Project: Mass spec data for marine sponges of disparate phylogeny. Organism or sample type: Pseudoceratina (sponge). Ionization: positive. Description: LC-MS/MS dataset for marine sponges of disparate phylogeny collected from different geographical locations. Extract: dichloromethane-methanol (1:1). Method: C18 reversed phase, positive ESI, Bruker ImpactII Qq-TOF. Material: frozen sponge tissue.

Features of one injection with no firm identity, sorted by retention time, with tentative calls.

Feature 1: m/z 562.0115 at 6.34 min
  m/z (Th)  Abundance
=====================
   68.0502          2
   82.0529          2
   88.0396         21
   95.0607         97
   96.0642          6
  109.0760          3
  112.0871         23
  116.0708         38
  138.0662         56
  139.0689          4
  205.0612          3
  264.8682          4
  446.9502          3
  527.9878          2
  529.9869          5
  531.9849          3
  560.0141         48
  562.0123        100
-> By mass alone: 138.0662 C6H8N3O+, 116.0708 C5H10NO2+, 112.0871 C5H10N3+, 95.0607 C5H7N2+, 88.0396 C3H6NO2+.

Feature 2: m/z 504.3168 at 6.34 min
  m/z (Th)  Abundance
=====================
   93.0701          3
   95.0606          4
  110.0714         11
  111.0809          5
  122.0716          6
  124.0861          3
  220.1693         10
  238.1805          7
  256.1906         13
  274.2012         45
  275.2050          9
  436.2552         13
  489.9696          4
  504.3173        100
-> Mass differences fit C5H8 to 436.2552. By mass alone: 122.0716 C6H8N3+, 111.0809 C7H11O+, 110.0714 C5H8N3+, 95.0606 C5H7N2+, 93.0701 C7H9+. Commonly read as 110.0714 (histidine immonium), though other structures fit.

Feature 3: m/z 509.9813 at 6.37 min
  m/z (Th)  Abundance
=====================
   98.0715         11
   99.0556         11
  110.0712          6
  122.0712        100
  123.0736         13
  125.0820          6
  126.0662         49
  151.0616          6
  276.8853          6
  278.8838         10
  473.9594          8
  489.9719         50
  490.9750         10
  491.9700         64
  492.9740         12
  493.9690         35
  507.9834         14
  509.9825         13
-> Mass differences fit H2O to 491.9700. By mass alone: 151.0616 C6H7N4O+, 126.0662 C5H8N3O+, 125.0820 C5H9N4+, 122.0712 C6H8N3+, 110.0712 C5H8N3+, 99.0556 C4H7N2O+, 98.0715 C4H8N3+.
